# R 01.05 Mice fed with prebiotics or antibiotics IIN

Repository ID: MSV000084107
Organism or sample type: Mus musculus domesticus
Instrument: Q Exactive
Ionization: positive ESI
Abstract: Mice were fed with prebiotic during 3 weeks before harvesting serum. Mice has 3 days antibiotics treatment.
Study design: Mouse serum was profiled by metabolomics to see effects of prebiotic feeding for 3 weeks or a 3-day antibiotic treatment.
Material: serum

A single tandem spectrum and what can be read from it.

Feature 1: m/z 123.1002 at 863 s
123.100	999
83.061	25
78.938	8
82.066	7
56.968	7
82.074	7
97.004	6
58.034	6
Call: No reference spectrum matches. No formula scored well.
